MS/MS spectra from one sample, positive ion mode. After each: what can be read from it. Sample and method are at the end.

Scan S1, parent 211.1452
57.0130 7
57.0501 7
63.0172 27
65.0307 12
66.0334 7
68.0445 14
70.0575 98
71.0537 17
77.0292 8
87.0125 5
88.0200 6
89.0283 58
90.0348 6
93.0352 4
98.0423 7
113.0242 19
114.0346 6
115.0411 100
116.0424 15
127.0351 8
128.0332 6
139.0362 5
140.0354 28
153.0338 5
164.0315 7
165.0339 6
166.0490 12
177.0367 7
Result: Tentative composition C11H19N2O2+. This scan alone may not settle the call. Much of the strong signal is not assigned to this ion. RT = 1.1 min

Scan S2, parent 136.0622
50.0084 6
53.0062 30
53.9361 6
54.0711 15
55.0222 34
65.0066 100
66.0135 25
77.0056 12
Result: Tentative composition C5H6N5+. This scan alone may not settle the call. Much of the strong signal is not assigned to this ion. RT = 1.1 min

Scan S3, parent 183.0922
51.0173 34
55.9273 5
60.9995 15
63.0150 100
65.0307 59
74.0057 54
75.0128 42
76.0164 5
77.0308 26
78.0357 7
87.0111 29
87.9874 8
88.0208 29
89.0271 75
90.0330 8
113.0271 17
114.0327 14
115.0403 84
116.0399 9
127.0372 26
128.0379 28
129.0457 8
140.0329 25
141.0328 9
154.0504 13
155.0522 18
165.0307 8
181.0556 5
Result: Tentative composition C12H11N2+. This scan alone may not settle the call. Much of the strong signal is not assigned to this ion. RT = 1.1 min

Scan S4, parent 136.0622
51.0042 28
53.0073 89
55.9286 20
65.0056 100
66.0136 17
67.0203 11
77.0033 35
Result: Tentative composition C5H6N5+. This scan alone may not settle the call. Much of the strong signal is not assigned to this ion. RT = 1.1 min

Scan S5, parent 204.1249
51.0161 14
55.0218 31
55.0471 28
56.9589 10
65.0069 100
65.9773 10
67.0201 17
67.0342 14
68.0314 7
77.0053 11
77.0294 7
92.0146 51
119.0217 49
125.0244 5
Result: Tentative composition C10H14N5+. This scan alone may not settle the call. Much of the strong signal is not assigned to this ion. RT = 1.1 min

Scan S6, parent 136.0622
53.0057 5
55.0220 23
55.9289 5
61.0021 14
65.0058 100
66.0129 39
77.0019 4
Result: Tentative composition C5H6N5+. This scan alone may not settle the call. Much of the strong signal is not assigned to this ion. RT = 1.1 min

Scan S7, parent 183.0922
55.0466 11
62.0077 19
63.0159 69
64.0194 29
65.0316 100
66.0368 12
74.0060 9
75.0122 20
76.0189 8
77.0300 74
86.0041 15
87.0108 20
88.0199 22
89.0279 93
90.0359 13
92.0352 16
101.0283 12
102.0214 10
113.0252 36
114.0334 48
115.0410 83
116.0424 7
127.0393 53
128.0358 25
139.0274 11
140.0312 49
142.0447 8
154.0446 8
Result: Tentative composition C12H11N2+. This scan alone may not settle the call. Much of the strong signal is not assigned to this ion. RT = 1.1 min

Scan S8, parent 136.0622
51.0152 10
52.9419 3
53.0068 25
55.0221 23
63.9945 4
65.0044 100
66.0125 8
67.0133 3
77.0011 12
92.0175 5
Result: Tentative composition C5H6N5+. This scan alone may not settle the call. Much of the strong signal is not assigned to this ion. RT = 1.1 min

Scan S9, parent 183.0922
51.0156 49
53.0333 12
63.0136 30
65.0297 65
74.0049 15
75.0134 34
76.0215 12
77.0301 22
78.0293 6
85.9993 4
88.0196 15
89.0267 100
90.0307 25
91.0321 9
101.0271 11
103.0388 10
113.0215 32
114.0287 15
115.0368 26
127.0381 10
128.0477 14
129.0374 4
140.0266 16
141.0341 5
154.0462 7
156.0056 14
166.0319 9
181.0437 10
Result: Tentative composition C12H11N2+. This scan alone may not settle the call. Much of the strong signal is not assigned to this ion. RT = 1.1 min

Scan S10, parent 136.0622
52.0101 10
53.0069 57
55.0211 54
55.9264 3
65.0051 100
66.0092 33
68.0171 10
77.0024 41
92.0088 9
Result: Tentative composition C5H6N5+. This scan alone may not settle the call. Much of the strong signal is not assigned to this ion. RT = 1.1 min

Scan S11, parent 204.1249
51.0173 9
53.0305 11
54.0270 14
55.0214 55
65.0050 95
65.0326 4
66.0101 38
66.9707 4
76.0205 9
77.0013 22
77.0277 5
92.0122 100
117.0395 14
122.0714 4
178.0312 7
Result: Tentative composition C10H14N5+. This scan alone may not settle the call. Much of the strong signal is not assigned to this ion. RT = 1.1 min

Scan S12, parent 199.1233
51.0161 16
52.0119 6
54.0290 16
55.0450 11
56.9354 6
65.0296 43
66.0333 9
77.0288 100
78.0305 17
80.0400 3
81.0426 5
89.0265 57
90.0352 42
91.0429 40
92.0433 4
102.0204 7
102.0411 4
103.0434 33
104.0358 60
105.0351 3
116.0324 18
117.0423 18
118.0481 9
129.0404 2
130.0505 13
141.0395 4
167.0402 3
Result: Ion formula C13H15N2+; adduct and structure open. This scan alone may not settle the call. Much of the strong signal is not assigned to this ion. RT = 1.2 min

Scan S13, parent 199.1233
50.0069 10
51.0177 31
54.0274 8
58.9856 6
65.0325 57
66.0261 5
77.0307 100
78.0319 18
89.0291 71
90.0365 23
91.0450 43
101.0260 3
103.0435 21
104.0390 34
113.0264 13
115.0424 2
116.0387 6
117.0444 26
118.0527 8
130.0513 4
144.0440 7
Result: Ion formula C13H15N2+; adduct and structure open. This scan alone may not settle the call. Much of the strong signal is not assigned to this ion. RT = 1.2 min

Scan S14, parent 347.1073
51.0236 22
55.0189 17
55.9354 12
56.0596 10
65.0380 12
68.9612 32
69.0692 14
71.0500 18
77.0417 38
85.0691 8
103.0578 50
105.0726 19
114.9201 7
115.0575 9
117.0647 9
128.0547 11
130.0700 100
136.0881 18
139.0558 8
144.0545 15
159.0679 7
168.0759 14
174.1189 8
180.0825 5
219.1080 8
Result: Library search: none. No formula scored well. Low-mass fragments fit 69.0692 C5H9+, 55.0189 C3H3O+, 51.0236 C4H3+. RT = 1.2 min

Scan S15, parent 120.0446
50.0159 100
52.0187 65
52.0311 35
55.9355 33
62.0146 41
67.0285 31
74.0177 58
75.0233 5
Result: Ion formula C7H6NO+; adduct and structure open. This scan alone may not settle the call. Confidence 0.95. RT = 1.2 min

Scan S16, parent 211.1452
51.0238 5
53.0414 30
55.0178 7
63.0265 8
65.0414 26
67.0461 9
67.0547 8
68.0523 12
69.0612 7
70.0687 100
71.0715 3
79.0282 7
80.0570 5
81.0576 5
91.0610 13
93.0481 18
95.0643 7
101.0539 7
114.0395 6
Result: Ion formula C11H19N2O2+; adduct and structure open. This scan alone may not settle the call. Much of the strong signal is not assigned to this ion. RT = 1.2 min

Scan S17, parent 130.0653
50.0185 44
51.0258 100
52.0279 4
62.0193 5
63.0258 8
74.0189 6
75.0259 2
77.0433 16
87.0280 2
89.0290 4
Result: Ion formula C9H8N+; adduct and structure open. Much of the strong signal is not assigned to this ion. RT = 1.2 min

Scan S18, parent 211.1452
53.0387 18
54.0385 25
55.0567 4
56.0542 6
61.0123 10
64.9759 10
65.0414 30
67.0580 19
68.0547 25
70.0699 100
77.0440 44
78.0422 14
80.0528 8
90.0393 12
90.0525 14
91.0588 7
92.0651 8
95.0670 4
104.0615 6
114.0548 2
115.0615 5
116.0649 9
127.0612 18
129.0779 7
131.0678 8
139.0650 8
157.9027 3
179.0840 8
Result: Tentative composition C11H19N2O2+. This scan alone may not settle the call. Much of the strong signal is not assigned to this ion. RT = 1.2 min

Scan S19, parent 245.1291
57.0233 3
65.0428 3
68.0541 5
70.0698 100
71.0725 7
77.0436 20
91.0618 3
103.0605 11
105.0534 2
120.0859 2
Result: Ion C14H17N2O2+, likely [M+H]+ of C14H16N2O2; structure open. Much of the strong signal is not assigned to this ion. RT = 1.2 min

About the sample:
Species: Antarctic bacteria
MS platform: Agilent QTOF
Medium: YES
Data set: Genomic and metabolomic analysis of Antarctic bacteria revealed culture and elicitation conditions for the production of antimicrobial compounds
